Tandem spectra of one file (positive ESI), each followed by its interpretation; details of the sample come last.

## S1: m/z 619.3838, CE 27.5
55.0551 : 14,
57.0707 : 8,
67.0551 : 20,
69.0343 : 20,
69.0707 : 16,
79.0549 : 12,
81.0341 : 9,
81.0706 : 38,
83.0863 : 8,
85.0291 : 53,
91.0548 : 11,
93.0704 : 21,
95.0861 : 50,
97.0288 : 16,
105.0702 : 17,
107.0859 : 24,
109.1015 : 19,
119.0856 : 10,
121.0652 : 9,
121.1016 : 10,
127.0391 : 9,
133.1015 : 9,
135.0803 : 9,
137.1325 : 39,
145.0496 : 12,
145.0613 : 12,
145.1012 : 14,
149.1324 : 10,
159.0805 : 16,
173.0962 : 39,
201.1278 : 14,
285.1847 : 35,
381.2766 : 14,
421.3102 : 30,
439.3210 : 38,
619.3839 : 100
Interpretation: Best ion formula, uncertain: C35H55O9+. Estimated probability 0.83.
Peaks: m/z 55.0551 C4H7+; m/z 57.0707 C4H9+; m/z 67.0551 C5H7+; m/z 69.0343 C4H5O+; m/z 69.0707 C5H9+; m/z 79.0549 C6H7+; m/z 81.0341 C5H5O+; m/z 81.0706 C6H9+; m/z 83.0863 C6H11+; m/z 85.0291 C4H5O2+; m/z 91.0548 C7H7+; m/z 93.0704 C7H9+; m/z 95.0861 C7H11+; m/z 97.0288 C5H5O2+; m/z 105.0702 C8H9+; m/z 107.0859 C8H11+; m/z 109.1015 C8H13+; m/z 119.0856 C9H11+; m/z 121.0652 C8H9O+; m/z 121.1016 C9H13+; m/z 127.0391 C6H7O3+; m/z 133.1015 C10H13+; m/z 135.0803 C9H11O+; m/z 137.1325 C10H17+; m/z 145.0496 C6H9O4+; m/z 145.1012 C11H13+; m/z 149.1324 C11H17+; m/z 159.0805 C11H11O+; m/z 173.0962 C12H13O+; m/z 201.1278 C14H17O+; m/z 285.1847 C19H25O2+; m/z 421.3102 C29H41O2+; m/z 439.3210 C29H43O3+; m/z 619.3839 C35H55O9+ precursor

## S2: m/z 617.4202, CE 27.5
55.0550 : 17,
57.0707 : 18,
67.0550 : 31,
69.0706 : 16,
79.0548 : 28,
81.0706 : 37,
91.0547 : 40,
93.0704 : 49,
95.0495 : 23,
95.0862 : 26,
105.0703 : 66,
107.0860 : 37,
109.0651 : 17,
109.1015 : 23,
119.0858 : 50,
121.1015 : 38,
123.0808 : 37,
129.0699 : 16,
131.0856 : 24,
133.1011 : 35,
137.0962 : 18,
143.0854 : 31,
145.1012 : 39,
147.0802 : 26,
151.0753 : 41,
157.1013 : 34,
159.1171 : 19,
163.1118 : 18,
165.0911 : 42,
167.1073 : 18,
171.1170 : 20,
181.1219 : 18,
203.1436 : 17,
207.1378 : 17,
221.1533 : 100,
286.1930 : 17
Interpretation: Fragments with one fitting formula: 171.1170 C13H15+, 167.1073 C10H15O2+, 163.1118 C11H15O+, 159.1171 C12H15+, 157.1013 C12H13+, 145.1012 C11H13+, 143.0854 C11H11+, 137.0962 C9H13O+, 133.1011 C10H13+, 131.0856 C10H11+, 129.0699 C10H9+, 123.0808 C8H11O+, 121.1015 C9H13+, 119.0858 C9H11+, 109.1015 C8H13+, 109.0651 C7H9O+, 107.0860 C8H11+, 105.0703 C8H9+, 95.0862 C7H11+, 95.0495 C6H7O+, 93.0704 C7H9+, 91.0547 C7H7+, 81.0706 C6H9+, 79.0548 C6H7+. Often a marker: 91.0547 (benzyl or tropylium); isomers are possible. No formula scored well. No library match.

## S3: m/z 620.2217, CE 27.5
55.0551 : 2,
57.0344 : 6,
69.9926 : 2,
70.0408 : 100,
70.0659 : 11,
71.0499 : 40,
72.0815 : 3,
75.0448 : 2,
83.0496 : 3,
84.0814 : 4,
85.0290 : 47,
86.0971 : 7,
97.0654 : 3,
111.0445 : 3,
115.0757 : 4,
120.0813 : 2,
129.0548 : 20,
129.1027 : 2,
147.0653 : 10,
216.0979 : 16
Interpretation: Fragments with one fitting formula: 129.0548 C6H9O3+, 86.0971 C5H12N+, 85.0290 C4H5O2+. No formula scored well. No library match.

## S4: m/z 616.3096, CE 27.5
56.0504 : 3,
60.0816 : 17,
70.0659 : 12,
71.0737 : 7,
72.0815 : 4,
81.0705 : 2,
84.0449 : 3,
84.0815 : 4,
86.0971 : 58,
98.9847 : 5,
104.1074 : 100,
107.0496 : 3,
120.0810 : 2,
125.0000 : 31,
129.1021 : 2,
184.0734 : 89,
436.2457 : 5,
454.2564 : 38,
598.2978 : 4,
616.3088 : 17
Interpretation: Fragments with one fitting formula: 104.1074 C5H14NO+, 86.0971 C5H12N+. Often a marker: 104.1074 (choline); isomers are possible. Ranked ion formulas (unconfirmed): C31H47NNaO10+ (score 0.36, explains 73%). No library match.

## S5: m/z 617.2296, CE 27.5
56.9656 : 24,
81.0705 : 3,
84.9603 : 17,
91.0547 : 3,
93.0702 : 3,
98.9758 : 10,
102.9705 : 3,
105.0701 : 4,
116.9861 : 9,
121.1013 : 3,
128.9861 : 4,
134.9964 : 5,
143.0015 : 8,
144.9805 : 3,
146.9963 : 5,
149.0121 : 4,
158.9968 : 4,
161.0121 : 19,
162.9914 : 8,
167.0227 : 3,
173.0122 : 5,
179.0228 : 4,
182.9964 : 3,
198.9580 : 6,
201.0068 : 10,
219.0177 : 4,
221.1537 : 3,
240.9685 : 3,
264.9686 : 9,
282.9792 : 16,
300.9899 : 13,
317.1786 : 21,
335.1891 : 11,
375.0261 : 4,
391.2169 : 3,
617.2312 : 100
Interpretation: Fragments with one fitting formula: 121.1013 C9H13+, 105.0701 C8H9+, 93.0702 C7H9+, 91.0547 C7H7+, 81.0705 C6H9+. No formula scored well. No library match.

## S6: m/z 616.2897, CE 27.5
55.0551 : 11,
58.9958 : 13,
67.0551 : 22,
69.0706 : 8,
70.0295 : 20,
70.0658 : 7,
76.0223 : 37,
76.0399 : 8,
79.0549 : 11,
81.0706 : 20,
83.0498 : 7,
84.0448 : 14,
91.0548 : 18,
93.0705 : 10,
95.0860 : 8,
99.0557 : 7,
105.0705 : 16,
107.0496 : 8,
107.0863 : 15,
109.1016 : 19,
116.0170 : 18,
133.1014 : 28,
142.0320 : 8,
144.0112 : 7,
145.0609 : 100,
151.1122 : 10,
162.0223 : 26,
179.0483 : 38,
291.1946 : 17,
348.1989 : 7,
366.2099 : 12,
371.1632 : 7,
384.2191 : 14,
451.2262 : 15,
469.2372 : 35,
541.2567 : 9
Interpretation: Fragments with one fitting formula: 151.1122 C10H15O+, 145.0609 C5H9N2O3+, 133.1014 C10H13+, 109.1016 C8H13+, 107.0863 C8H11+, 107.0496 C7H7O+, 105.0705 C8H9+, 99.0557 C4H7N2O+, 95.0860 C7H11+, 93.0705 C7H9+, 91.0548 C7H7+, 84.0448 C4H6NO+, 83.0498 C5H7O+, 81.0706 C6H9+, 79.0549 C6H7+, 76.0399 C2H6NO2+, 70.0658 C4H8N+, 69.0706 C5H9+. Often a marker: 91.0548 (benzyl or tropylium); isomers are possible. No formula scored well. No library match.

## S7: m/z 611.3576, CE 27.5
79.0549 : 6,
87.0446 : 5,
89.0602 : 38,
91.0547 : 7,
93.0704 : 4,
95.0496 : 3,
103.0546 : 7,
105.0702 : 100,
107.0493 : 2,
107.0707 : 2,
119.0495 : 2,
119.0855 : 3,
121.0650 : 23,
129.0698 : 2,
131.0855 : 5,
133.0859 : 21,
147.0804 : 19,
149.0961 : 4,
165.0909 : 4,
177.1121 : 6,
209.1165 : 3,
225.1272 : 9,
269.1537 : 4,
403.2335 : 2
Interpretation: Ranked ion formulas (unconfirmed): C36H51O8+ (score 0.86, explains 89%). Top candidate: [M+H]+ of C36H50O8. Assuming C36H51O8+: main product ions: 269.1537 C18H21O2+, 225.1272 C16H17O+, 165.0909 C10H13O2+, 149.0961 C10H13O+, 147.0804 C10H11O+, 131.0855 C10H11+, 121.0650 C8H9O+, 105.0702 C8H9+, 103.0546 C8H7+, 93.0704 C7H9+, 91.0547 C7H7+, 87.0446 C4H7O2+, 79.0549 C6H7+. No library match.

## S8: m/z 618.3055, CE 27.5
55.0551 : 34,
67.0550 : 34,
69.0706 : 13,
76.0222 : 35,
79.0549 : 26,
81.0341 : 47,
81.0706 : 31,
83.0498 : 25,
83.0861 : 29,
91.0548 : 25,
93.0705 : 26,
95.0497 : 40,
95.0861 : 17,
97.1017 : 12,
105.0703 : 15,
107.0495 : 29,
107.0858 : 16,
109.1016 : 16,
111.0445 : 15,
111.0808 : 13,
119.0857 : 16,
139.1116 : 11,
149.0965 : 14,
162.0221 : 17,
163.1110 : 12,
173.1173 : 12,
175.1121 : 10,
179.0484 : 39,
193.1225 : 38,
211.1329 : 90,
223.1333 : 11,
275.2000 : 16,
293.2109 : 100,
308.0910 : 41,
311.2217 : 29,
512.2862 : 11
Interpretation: Fragments with one fitting formula: 173.1173 C9H17O3+, 149.0965 C10H13O+, 119.0857 C9H11+, 111.0808 C7H11O+, 111.0445 C6H7O2+, 109.1016 C8H13+, 107.0858 C8H11+, 107.0495 C7H7O+, 105.0703 C8H9+, 97.1017 C7H13+, 95.0861 C7H11+, 95.0497 C6H7O+, 93.0705 C7H9+, 91.0548 C7H7+, 83.0861 C6H11+, 83.0498 C5H7O+, 81.0706 C6H9+, 81.0341 C5H5O+, 79.0549 C6H7+. Often a marker: 91.0548 (benzyl or tropylium); isomers are possible. Ranked ion formulas (unconfirmed): C28H48N3O10S+ (score 0.17, explains 90%). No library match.

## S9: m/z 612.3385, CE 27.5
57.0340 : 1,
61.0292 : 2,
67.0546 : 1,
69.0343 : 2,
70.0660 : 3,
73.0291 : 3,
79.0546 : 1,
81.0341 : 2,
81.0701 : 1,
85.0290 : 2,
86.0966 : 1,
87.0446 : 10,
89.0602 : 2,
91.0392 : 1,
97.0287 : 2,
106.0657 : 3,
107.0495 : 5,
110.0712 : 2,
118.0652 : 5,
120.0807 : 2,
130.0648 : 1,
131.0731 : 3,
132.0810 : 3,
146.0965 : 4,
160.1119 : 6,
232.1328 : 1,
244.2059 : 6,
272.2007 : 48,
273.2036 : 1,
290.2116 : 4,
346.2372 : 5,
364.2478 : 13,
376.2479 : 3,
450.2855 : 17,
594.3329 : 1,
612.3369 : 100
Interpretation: Fragments with one fitting formula: 146.0965 C10H12N+, 132.0810 C9H10N+, 118.0652 C8H8N+, 107.0495 C7H7O+, 106.0657 C7H8N+, 89.0602 C4H9O2+, 87.0446 C4H7O2+, 85.0290 C4H5O2+, 73.0291 C3H5O2+. No formula scored well. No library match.

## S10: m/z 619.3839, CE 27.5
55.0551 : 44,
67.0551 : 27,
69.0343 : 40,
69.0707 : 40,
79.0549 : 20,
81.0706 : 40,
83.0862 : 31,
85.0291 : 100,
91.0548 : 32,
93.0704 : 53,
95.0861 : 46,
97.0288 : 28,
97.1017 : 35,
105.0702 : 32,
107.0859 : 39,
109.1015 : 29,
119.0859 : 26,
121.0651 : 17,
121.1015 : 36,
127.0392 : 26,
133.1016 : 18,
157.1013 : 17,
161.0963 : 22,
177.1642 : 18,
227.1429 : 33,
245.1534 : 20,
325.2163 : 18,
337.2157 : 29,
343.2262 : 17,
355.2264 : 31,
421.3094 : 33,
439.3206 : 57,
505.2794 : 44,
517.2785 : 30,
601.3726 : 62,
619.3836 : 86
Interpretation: Ion C35H55O9+, likely [M+H]+ of C35H54O9; structure open. Estimated probability 0.84.
Peaks: m/z 55.0551 C4H7+; m/z 67.0551 C5H7+; m/z 69.0343 C4H5O+; m/z 69.0707 C5H9+; m/z 79.0549 C6H7+; m/z 81.0706 C6H9+; m/z 83.0862 C6H11+; m/z 85.0291 C4H5O2+; m/z 91.0548 C7H7+; m/z 93.0704 C7H9+; m/z 95.0861 C7H11+; m/z 97.0288 C5H5O2+; m/z 97.1017 C7H13+; m/z 105.0702 C8H9+; m/z 107.0859 C8H11+; m/z 109.1015 C8H13+; m/z 119.0859 C9H11+; m/z 121.0651 C8H9O+; m/z 121.1015 C9H13+; m/z 127.0392 C6H7O3+; m/z 133.1016 C10H13+; m/z 157.1013 C12H13+; m/z 161.0963 C11H13O+; m/z 177.1642 C13H21+; m/z 227.1429 C16H19O+; m/z 245.1534 C16H21O2+; m/z 325.2163 C22H29O2+; m/z 439.3206 C29H43O3+; m/z 505.2794 C28H41O8+; m/z 619.3836 C35H55O9+ precursor

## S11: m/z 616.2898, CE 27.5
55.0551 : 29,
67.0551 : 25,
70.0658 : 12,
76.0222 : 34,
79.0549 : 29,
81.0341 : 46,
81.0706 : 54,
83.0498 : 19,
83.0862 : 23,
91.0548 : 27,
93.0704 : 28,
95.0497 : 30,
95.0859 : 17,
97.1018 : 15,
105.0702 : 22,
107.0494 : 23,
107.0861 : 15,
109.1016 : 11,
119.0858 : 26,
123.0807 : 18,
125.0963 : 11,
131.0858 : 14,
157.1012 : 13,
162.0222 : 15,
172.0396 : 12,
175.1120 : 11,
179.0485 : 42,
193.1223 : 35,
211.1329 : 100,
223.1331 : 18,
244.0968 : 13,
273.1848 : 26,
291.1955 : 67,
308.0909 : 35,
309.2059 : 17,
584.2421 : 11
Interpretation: Fragments with one fitting formula: 157.1012 C12H13+, 131.0858 C10H11+, 125.0963 C8H13O+, 123.0807 C8H11O+, 119.0858 C9H11+, 109.1016 C8H13+, 107.0861 C8H11+, 107.0494 C7H7O+, 105.0702 C8H9+, 97.1018 C7H13+, 95.0859 C7H11+, 95.0497 C6H7O+, 93.0704 C7H9+, 91.0548 C7H7+, 83.0862 C6H11+, 83.0498 C5H7O+, 81.0706 C6H9+, 81.0341 C5H5O+, 79.0549 C6H7+, 70.0658 C4H8N+. Often a marker: 91.0548 (benzyl or tropylium); isomers are possible. Ranked ion formulas (unconfirmed): C36H42NO8+ (score 0.44, explains 81%). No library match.

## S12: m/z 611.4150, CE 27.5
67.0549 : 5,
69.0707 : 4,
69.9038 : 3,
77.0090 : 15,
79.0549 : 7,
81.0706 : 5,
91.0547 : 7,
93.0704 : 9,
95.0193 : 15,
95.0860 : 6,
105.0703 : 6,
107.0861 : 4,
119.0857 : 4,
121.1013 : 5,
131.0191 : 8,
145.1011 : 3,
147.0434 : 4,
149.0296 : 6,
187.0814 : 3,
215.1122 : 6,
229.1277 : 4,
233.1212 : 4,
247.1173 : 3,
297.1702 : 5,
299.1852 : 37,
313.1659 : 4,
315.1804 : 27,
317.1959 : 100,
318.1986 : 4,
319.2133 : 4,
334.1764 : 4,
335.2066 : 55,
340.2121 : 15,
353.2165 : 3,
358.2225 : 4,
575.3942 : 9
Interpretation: Ranked ion formulas (unconfirmed): C34H59O9+ (score 0.72, explains 71%). Top candidate: [M+H]+ of C34H58O9. Assuming C34H59O9+: assigned ions: 575.3942 C34H55O7+, 335.2066 C16H31O7+, 319.2133 C16H31O6+, 317.1959 C16H29O6+, 315.1804 C16H27O6+, 299.1852 C16H27O5+, 297.1702 C16H25O5+, 121.1013 C9H13+, 119.0857 C9H11+, 105.0703 C8H9+, 95.0860 C7H11+, 93.0704 C7H9+, 91.0547 C7H7+, 81.0706 C6H9+, 79.0549 C6H7+, 67.0549 C5H7+. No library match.

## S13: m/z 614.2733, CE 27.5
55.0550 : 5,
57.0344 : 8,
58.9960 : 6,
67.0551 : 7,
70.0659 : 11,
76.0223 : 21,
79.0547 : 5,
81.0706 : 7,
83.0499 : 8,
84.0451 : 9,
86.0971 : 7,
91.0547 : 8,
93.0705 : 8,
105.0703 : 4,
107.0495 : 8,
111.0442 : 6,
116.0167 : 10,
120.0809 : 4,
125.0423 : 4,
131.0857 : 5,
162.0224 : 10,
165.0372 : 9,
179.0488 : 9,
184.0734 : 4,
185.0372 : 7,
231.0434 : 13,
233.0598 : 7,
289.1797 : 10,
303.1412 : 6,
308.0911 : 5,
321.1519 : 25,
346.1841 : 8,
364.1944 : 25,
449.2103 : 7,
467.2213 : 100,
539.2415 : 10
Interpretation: Ion C28H44N3O10S+, likely [M+H]+ of C28H43N3O10S; structure open. Estimated probability 0.73.
Peaks: m/z 55.0550 C4H7+; m/z 57.0344 C3H5O+; m/z 58.9960 C2H3S+; m/z 67.0551 C5H7+; m/z 70.0659 C4H8N+; m/z 76.0223 C2H6NS+; m/z 79.0547 C6H7+; m/z 81.0706 C6H9+; m/z 83.0499 C5H7O+; m/z 84.0451 C4H6NO+; m/z 86.0971 C5H12N+; m/z 91.0547 C7H7+; m/z 93.0705 C7H9+; m/z 105.0703 C8H9+; m/z 107.0495 C7H7O+; m/z 111.0442 C6H7O2+; m/z 116.0167 C4H6NOS+; m/z 120.0809 C8H10N+; m/z 125.0423 C7H9S+; m/z 131.0857 C10H11+; m/z 162.0224 C5H8NO3S+; m/z 165.0372 C9H9OS+; m/z 289.1797 C18H25O3+; m/z 308.0911 C10H18N3O6S+; m/z 364.1944 C20H30NO3S+; m/z 449.2103 C23H33N2O5S+; m/z 467.2213 C23H35N2O6S+

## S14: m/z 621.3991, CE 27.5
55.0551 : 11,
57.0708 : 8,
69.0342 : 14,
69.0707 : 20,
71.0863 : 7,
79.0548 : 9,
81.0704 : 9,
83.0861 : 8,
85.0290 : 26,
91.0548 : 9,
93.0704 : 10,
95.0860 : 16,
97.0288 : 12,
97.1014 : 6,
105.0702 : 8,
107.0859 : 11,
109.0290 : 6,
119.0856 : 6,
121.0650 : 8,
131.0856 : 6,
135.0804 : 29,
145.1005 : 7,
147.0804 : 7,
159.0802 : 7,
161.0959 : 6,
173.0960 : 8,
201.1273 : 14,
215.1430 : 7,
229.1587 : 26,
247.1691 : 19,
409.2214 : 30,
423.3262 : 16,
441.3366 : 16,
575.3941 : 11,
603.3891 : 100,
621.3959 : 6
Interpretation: Ion C35H57O9+, likely [M+H]+ of C35H56O9; structure open. Likely class: Steroids and steroid derivatives. Estimated probability 0.72.
Peaks: m/z 55.0551 C4H7+; m/z 57.0708 C4H9+; m/z 69.0342 C4H5O+; m/z 69.0707 C5H9+; m/z 71.0863 C5H11+; m/z 79.0548 C6H7+; m/z 81.0704 C6H9+; m/z 83.0861 C6H11+; m/z 85.0290 C4H5O2+; m/z 91.0548 C7H7+; m/z 93.0704 C7H9+; m/z 95.0860 C7H11+; m/z 97.0288 C5H5O2+; m/z 97.1014 C7H13+; m/z 105.0702 C8H9+; m/z 107.0859 C8H11+; m/z 109.0290 C6H5O2+; m/z 119.0856 C9H11+; m/z 121.0650 C8H9O+; m/z 131.0856 C10H11+; m/z 135.0804 C9H11O+; m/z 147.0804 C10H11O+; m/z 159.0802 C11H11O+; m/z 161.0959 C11H13O+; m/z 173.0960 C12H13O+; m/z 201.1273 C14H17O+; m/z 215.1430 C15H19O+; m/z 229.1587 C16H21O+; m/z 247.1691 C16H23O2+; m/z 423.3262 C29H43O2+; m/z 441.3366 C29H45O3+; m/z 575.3941 C34H55O7+ loss of CH2O2; m/z 603.3891 C35H55O8+ loss of H2O; m/z 621.3959 C35H57O9+ precursor

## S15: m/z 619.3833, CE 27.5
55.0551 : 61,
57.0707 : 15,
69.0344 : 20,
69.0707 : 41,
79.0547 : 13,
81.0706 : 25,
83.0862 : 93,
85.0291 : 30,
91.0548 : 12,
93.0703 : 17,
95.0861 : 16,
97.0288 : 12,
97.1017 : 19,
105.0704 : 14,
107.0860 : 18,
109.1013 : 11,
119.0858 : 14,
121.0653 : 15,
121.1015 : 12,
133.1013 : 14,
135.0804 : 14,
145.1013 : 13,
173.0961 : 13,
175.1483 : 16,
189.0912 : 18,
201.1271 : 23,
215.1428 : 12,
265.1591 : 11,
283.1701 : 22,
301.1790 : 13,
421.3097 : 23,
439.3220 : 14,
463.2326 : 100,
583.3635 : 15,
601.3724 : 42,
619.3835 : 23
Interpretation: Best ion formula, uncertain: C35H55O9+. Estimated probability 0.89.
Peaks: m/z 55.0551 C4H7+; m/z 57.0707 C4H9+; m/z 69.0344 C4H5O+; m/z 69.0707 C5H9+; m/z 79.0547 C6H7+; m/z 81.0706 C6H9+; m/z 83.0862 C6H11+; m/z 85.0291 C4H5O2+; m/z 91.0548 C7H7+; m/z 93.0703 C7H9+; m/z 95.0861 C7H11+; m/z 97.0288 C5H5O2+; m/z 97.1017 C7H13+; m/z 105.0704 C8H9+; m/z 107.0860 C8H11+; m/z 109.1013 C8H13+; m/z 119.0858 C9H11+; m/z 121.0653 C8H9O+; m/z 121.1015 C9H13+; m/z 133.1013 C10H13+; m/z 135.0804 C9H11O+; m/z 145.1013 C11H13+; m/z 173.0961 C12H13O+; m/z 175.1483 C13H19+; m/z 189.0912 C12H13O2+; m/z 201.1271 C14H17O+; m/z 215.1428 C15H19O+; m/z 265.1591 C19H21O+; m/z 283.1701 C19H23O2+; m/z 439.3220 C29H43O3+; m/z 463.2326 C25H35O8+; m/z 583.3635 C35H51O7+ loss of 2 H2O; m/z 619.3835 C35H55O9+ precursor

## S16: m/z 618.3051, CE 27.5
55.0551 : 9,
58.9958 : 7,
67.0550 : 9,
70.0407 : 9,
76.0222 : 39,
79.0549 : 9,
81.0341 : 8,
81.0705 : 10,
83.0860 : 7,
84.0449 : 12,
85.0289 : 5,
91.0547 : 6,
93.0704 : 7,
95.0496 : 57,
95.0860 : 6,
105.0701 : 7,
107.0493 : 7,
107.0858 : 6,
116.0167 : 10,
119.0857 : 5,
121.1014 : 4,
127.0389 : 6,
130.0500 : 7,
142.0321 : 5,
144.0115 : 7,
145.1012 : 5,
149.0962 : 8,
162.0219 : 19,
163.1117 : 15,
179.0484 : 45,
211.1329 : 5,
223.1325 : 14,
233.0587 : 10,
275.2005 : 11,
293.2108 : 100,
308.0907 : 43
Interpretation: Ion C28H48N3O10S+, likely [M+H]+ of C28H47N3O10S; structure open. Likely class: Carboxylic acids and derivatives. Estimated probability 0.87.
Peaks: m/z 55.0551 C4H7+; m/z 58.9958 C2H3S+; m/z 67.0550 C5H7+; m/z 76.0222 C2H6NS+; m/z 79.0549 C6H7+; m/z 81.0341 C5H5O+; m/z 81.0705 C6H9+; m/z 83.0860 C6H11+; m/z 84.0449 C4H6NO+; m/z 85.0289 C4H5O2+; m/z 91.0547 C7H7+; m/z 93.0704 C7H9+; m/z 95.0496 C6H7O+; m/z 95.0860 C7H11+; m/z 105.0701 C8H9+; m/z 107.0493 C7H7O+; m/z 107.0858 C8H11+; m/z 116.0167 C4H6NOS+; m/z 119.0857 C9H11+; m/z 121.1014 C9H13+; m/z 127.0389 C6H7O3+; m/z 130.0500 C5H8NO3+; m/z 142.0321 C6H8NOS+; m/z 144.0115 C5H6NO2S+; m/z 145.1012 C11H13+; m/z 149.0962 C10H13O+; m/z 162.0219 C5H8NO3S+; m/z 163.1117 C11H15O+; m/z 211.1329 C12H19O3+; m/z 223.1325 C11H17N3O2+•; m/z 275.2005 C18H27O2+; m/z 293.2108 C16H27N3O2+•; m/z 308.0907 C15H16O7+•

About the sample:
Organism listed for the study: Cucurbita moschata
Acquired on: Q Exactive
Project: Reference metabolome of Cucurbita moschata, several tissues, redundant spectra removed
